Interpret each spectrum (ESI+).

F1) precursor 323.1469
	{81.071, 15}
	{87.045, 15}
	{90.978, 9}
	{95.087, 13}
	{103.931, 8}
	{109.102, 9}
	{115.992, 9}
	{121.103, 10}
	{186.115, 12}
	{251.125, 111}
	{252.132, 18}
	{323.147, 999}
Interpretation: Likely formula C15H24O6 ([M+Na]+, ion C15H24NaO6+). Estimated probability 0.71. Observed at 439 s.
Ranked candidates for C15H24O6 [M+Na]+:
- 2-[2-(2-prop-2-enoyloxypropoxy)propoxy]propyl prop-2-enoate, C=CC(=O)OCC(C)OCC(C)OCC(C)OC(=O)C=C: 17%
- 3-[3-(3-prop-2-enoyloxypropoxy)propoxy]propyl prop-2-enoate, C=CC(=O)OCCCOCCCOCCCOC(=O)C=C: 5%
- C=CC(=O)OCCOC(=O)CCCCCCCCC(=O)O (in silico): 5%
- 8-oxo-8-(4-prop-2-enoyloxybutoxy)octanoic acid, C=CC(=O)OCCCCOC(=O)CCCCCCC(=O)O: 4%
- C=CC(=O)OC(C)COCC(C)OCC(C)OC(=O)C=C: 4%
- none of these: 65%
Annotated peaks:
- 323.147: C15H24NaO6+ precursor
- 251.125: C12H20NaO4+ loss of C3H4O2
- 109.102: C8H13+
- 87.045: C4H7O2+
- 81.071: C6H9+

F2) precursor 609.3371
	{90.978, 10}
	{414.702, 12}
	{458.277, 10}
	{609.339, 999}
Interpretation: Tentative composition C34H50NaO8+. A better scan would help confirm this. Observed at 440 s.

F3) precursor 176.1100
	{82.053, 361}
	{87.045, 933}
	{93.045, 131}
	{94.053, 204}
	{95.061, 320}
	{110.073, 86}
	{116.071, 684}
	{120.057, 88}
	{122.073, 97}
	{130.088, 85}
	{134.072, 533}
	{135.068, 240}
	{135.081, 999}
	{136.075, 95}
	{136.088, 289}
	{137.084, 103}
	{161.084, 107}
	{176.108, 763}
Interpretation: Formula: undetermined. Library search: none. Observed at 440 s.

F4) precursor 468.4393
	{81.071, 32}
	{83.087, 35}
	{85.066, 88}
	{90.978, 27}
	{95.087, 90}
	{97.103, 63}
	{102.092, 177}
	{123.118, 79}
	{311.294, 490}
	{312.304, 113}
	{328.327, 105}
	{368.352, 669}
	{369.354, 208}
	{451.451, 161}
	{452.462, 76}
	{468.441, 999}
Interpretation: Small ions: 102.092 C5H12NO+. Ranked ion formulas (unconfirmed): C29H58NO3+ (score 0.47, explains 50%). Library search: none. Observed at 441 s.

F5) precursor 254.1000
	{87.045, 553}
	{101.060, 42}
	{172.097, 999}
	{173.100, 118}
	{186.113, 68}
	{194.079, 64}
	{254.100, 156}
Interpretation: [M+Na]+ of C10H17NO5; best candidate, uncertain: 2-[acetyl(2-acetyloxyethyl)amino]ethyl acetate, CC(=O)OCCN(CCOC(C)=O)C(C)=O. Class: Carboxylic acids and derivatives. Estimated probability 0.65. Observed at 443 s.
Ranked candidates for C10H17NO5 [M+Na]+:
- 2-[acetyl(2-acetyloxyethyl)amino]ethyl acetate, CC(=O)OCCN(CCOC(C)=O)C(C)=O: 65%
- none of these: 35%
Annotated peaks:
- 254.100: C10H17NNaO5+ precursor
- 194.079: C8H13NNaO3+ loss of C2H4O2
- 186.113: C9H16NO3+ loss of CHNaO2
- 172.097: C8H14NO3+ loss of C2H3NaO2
- 101.060: C5H9O2+
- 87.045: C4H7O2+

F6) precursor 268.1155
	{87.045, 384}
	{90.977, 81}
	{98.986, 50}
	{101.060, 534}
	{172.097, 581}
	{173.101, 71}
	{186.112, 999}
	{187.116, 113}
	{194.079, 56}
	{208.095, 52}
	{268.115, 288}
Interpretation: Likely formula C11H19NO5 ([M+Na]+, ion C11H19NNaO5+). Class: Carboxylic acids and derivatives. This ion alone may not settle the call. Estimated probability 0.75. Observed at 444 s.
Annotated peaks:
- 268.115: C11H19NNaO5+ precursor
- 208.095: C9H15NNaO3+ loss of C2H4O2
- 194.079: C8H13NNaO3+ loss of C3H6O2
- 186.112: C9H16NO3+ loss of C2H3NaO2
- 172.097: C8H14NO3+ loss of C3H5NaO2
- 101.060: C5H9O2+
- 87.045: C4H7O2+

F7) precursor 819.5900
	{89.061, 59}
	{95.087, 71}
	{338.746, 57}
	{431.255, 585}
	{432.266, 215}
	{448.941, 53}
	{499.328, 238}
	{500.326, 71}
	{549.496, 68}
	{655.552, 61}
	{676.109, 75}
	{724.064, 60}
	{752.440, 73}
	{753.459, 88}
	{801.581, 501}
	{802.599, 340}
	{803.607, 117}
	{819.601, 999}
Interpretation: Losses from the precursor: H2O to 801.581. Small ions: 89.061 C4H9O2+. Formula: undetermined. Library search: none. Observed at 445 s.

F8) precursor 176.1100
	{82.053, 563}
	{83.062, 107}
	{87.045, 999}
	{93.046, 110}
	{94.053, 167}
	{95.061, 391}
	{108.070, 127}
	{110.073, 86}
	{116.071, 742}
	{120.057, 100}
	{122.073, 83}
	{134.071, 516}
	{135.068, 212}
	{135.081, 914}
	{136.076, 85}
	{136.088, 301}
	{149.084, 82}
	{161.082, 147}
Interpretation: Formula: undetermined. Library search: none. Observed at 447 s.

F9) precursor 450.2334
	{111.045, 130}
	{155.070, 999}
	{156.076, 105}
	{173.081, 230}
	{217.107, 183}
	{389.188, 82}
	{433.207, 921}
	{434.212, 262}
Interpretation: Likely 1,4,7,14,17,20-hexaoxacyclohexacosane-8,13,21,26-tetrone, O=C1CCCCC(=O)OCCOCCOC(=O)CCCCC(=O)OCCOCCO1 (C20H32O10, [M+NH4]+). Class: Carboxylic acids and derivatives. Estimated probability 0.73. Observed at 447 s.
Ranked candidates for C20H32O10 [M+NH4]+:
- 1,4,7,14,17,20-hexaoxacyclohexacosane-8,13,21,26-tetrone, O=C1CCCCC(=O)OCCOCCOC(=O)CCCCC(=O)OCCOCCO1: 73%
- none of these: 27%
Annotated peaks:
- 433.207: C20H33O10+ loss of NH3
- 217.107: C10H17O5+
- 173.081: C8H13O4+
- 155.070: C8H11O3+
- 111.045: C6H7O2+

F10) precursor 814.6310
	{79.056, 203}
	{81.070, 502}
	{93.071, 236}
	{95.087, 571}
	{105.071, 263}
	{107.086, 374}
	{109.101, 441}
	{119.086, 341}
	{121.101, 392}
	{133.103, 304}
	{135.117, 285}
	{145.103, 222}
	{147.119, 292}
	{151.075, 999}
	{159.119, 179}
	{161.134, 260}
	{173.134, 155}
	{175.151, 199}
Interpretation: Small ions: 135.117 C10H15+, 121.101 C9H13+, 119.086 C9H11+, 109.101 C8H13+, 107.086 C8H11+, 81.070 C6H9+. Formula: undetermined. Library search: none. Observed at 448 s.

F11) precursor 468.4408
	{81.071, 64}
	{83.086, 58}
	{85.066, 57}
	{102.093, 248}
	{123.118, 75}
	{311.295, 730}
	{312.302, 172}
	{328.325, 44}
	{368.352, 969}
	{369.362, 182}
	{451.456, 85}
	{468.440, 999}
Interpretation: Tentatively CCCCCCCCCCCCCCCCCC(=O)OCCN1C(C)(C)CC(O)CC1(C)C or a related isomer (C29H57NO3, [M+H]+). Class: Fatty Acyls. Estimated probability 0.61. Observed at 449 s.
Ranked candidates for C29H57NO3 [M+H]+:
- CCCCCCCCCCCCCCCCCC(=O)OCCN1C(C)(C)CC(O)CC1(C)C: 61%
- none of these: 39%
Annotated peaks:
- 468.440: C29H58NO3+ precursor
- 368.352: C23H46NO2+
- 311.295: C20H39O2+
- 123.118: C9H15+
- 85.066: C5H9O+
- 83.086: C6H11+
- 81.071: C6H9+

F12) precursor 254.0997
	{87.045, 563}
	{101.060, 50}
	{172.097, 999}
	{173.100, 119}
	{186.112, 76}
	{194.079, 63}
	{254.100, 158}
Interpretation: [M+Na]+ of C10H17NO5; best candidate, uncertain: 2-[acetyl(2-acetyloxyethyl)amino]ethyl acetate, CC(=O)OCCN(CCOC(C)=O)C(C)=O. Class: Carboxylic acids and derivatives. Estimated probability 0.65. Observed at 449 s.
Ranked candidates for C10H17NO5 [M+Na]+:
- 2-[acetyl(2-acetyloxyethyl)amino]ethyl acetate, CC(=O)OCCN(CCOC(C)=O)C(C)=O: 65%
- none of these: 35%
Annotated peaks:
- 254.100: C10H17NNaO5+ precursor
- 194.079: C8H13NNaO3+ loss of C2H4O2
- 186.112: C9H16NO3+ loss of CHNaO2
- 172.097: C8H14NO3+ loss of C2H3NaO2
- 101.060: C5H9O2+
- 87.045: C4H7O2+

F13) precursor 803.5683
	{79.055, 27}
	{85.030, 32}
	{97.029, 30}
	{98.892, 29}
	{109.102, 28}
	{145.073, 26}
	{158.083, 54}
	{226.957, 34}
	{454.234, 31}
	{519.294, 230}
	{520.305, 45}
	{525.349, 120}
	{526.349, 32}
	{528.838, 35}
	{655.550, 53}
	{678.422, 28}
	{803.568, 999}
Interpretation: The ion is C44H81N2NaO7P+. A better scan would help confirm this. Observed at 449 s.

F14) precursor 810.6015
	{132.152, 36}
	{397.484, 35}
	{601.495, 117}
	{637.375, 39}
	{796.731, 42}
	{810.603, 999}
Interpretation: Tentative composition C46H85NO8P+. Observed at 450 s.

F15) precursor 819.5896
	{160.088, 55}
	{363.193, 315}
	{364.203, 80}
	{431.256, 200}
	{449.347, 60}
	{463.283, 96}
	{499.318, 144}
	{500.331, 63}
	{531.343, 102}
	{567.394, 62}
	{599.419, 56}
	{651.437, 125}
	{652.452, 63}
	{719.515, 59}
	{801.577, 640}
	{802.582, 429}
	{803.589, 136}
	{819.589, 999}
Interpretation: Tentative composition C53H80NaO5+. Observed at 451 s.

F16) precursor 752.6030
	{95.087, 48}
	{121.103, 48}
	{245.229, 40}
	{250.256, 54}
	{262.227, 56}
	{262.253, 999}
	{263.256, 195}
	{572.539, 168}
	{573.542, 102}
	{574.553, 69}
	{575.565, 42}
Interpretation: Likely formula C44H81NO8 ([M+H]+, ion C44H82NO8+). Class: Sphingolipids. A better scan would help confirm this. Estimated probability 0.77. Observed at 454 s.
Annotated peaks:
- 573.542: C42H69+
- 262.253: C18H32N+

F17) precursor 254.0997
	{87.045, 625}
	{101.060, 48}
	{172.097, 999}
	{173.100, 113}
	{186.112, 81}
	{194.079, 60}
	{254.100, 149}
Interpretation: [M+Na]+ of C10H17NO5; best candidate, uncertain: 2-[acetyl(2-acetyloxyethyl)amino]ethyl acetate, CC(=O)OCCN(CCOC(C)=O)C(C)=O. Class: Carboxylic acids and derivatives. Estimated probability 0.65. Observed at 455 s.
Ranked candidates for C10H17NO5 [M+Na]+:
- 2-[acetyl(2-acetyloxyethyl)amino]ethyl acetate, CC(=O)OCCN(CCOC(C)=O)C(C)=O: 65%
- none of these: 35%
Annotated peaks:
- 254.100: C10H17NNaO5+ precursor
- 194.079: C8H13NNaO3+ loss of C2H4O2
- 186.112: C9H16NO3+ loss of CHNaO2
- 172.097: C8H14NO3+ loss of C2H3NaO2
- 101.060: C5H9O2+
- 87.045: C4H7O2+

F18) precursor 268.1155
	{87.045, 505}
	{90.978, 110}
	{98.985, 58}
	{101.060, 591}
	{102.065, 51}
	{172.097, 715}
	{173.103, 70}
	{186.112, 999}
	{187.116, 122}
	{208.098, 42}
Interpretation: Likely formula C11H19NO5 ([M+Na]+, ion C11H19NNaO5+). Class: Carboxylic acids and derivatives. This ion alone may not settle the call. Estimated probability 0.85. Observed at 457 s.
Annotated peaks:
- 208.098: C11H14NO3+ loss of H5NaO2
- 186.112: C9H16NO3+ loss of C2H3NaO2
- 172.097: C8H14NO3+ loss of C3H5NaO2
- 101.060: C5H9O2+
- 87.045: C4H7O2+

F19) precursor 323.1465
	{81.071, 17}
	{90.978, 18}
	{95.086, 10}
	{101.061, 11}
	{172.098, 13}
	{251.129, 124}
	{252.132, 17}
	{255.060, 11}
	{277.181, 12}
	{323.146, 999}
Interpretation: Likely formula C15H24O6 ([M+Na]+, ion C15H24NaO6+). Estimated probability 0.70. Observed at 457 s.
Ranked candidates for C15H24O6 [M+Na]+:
- 2-[2-(2-prop-2-enoyloxypropoxy)propoxy]propyl prop-2-enoate, C=CC(=O)OCC(C)OCC(C)OCC(C)OC(=O)C=C: 17%
- 3-[3-(3-prop-2-enoyloxypropoxy)propoxy]propyl prop-2-enoate, C=CC(=O)OCCCOCCCOCCCOC(=O)C=C: 5%
- C=CC(=O)OCCOC(=O)CCCCCCCCC(=O)O (in silico): 5%
- 8-oxo-8-(4-prop-2-enoyloxybutoxy)octanoic acid, C=CC(=O)OCCCCOC(=O)CCCCCCC(=O)O: 4%
- C=CC(=O)OC(C)COCC(C)OCC(C)OC(=O)C=C: 4%
- none of these: 65%
Annotated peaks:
- 323.146: C15H24NaO6+ precursor
- 251.129: C14H19O4+ loss of CH5NaO2
- 95.086: C7H11+
- 81.071: C6H9+

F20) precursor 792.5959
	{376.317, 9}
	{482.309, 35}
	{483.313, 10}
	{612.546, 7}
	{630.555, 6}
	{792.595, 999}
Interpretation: Tentatively the lipid HexCer 38:2;O3 (C44H83NO9, [M+Na]+). A better scan would help confirm this. Estimated probability 0.69. Observed at 458 s.
Annotated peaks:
- 792.595: C44H83NNaO9+ precursor
- 482.309: C24H45NNaO7+

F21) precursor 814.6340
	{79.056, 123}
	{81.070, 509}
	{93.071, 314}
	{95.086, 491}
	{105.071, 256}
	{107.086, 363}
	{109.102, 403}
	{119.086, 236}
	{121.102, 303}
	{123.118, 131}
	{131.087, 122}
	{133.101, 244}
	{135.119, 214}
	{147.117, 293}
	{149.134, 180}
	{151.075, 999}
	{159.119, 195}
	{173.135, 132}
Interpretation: Small ions: 147.117 C11H15+, 133.101 C10H13+, 121.102 C9H13+, 119.086 C9H11+, 109.102 C8H13+, 107.086 C8H11+, 95.086 C7H11+, 81.070 C6H9+. Formula: undetermined. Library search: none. Observed at 460 s.

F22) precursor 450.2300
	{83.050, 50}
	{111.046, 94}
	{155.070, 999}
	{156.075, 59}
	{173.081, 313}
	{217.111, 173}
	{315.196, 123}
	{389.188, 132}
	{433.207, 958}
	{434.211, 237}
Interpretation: Likely 1,4,7,14,17,20-hexaoxacyclohexacosane-8,13,21,26-tetrone, O=C1CCCCC(=O)OCCOCCOC(=O)CCCCC(=O)OCCOCCO1 (C20H32O10, [M+NH4]+). Class: Carboxylic acids and derivatives. Estimated probability 0.73. Observed at 461 s.
Ranked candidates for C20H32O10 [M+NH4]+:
- 1,4,7,14,17,20-hexaoxacyclohexacosane-8,13,21,26-tetrone, O=C1CCCCC(=O)OCCOCCOC(=O)CCCCC(=O)OCCOCCO1: 73%
- none of these: 27%
Annotated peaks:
- 433.207: C20H33O10+ loss of NH3
- 217.111: C13H15NO2+•
- 173.081: C8H13O4+
- 155.070: C8H11O3+
- 83.050: C5H7O+

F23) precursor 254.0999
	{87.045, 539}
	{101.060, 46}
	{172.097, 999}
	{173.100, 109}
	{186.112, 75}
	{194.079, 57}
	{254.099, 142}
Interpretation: [M+Na]+ of C10H17NO5; best candidate, uncertain: 2-[acetyl(2-acetyloxyethyl)amino]ethyl acetate, CC(=O)OCCN(CCOC(C)=O)C(C)=O. Class: Carboxylic acids and derivatives. Estimated probability 0.65. Observed at 461 s.
Ranked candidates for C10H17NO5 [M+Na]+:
- 2-[acetyl(2-acetyloxyethyl)amino]ethyl acetate, CC(=O)OCCN(CCOC(C)=O)C(C)=O: 65%
- none of these: 35%
Annotated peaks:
- 254.099: C10H17NNaO5+ precursor
- 194.079: C8H13NNaO3+ loss of C2H4O2
- 186.112: C9H16NO3+ loss of CHNaO2
- 172.097: C8H14NO3+ loss of C2H3NaO2
- 101.060: C5H9O2+
- 87.045: C4H7O2+

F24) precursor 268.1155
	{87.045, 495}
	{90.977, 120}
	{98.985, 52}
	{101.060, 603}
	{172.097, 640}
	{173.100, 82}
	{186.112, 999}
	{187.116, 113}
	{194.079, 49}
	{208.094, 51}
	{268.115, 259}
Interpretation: Tentative composition C11H19NNaO5+. This ion alone may not settle the call. Estimated probability 0.52. Observed at 463 s.
Annotated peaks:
- 268.115: C11H19NNaO5+ precursor
- 208.094: C9H15NNaO3+ loss of C2H4O2
- 194.079: C8H13NNaO3+ loss of C3H6O2
- 186.112: C9H16NO3+ loss of C2H3NaO2
- 172.097: C8H14NO3+ loss of C3H5NaO2
- 101.060: C5H9O2+
- 87.045: C4H7O2+

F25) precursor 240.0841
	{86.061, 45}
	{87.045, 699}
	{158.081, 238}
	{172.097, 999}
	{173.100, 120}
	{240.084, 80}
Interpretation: Likely formula C9H15NO5 ([M+Na]+, ion C9H15NNaO5+). Class: Carboxylic acids and derivatives. This ion alone may not settle the call. Estimated probability 0.90. Observed at 464 s.
Annotated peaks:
- 240.084: C9H15NNaO5+ precursor
- 172.097: C8H14NO3+ loss of CHNaO2
- 158.081: C7H12NO3+ loss of C2H3NaO2
- 87.045: C4H7O2+
- 86.061: C4H8NO+

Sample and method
Organism or sample type: Zea mays
Acquired on: Q-Exactive
Sample: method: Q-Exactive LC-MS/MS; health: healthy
Study: 3D-Maize I
Keywords: Maize, Metabolomics, LC-MS/MS
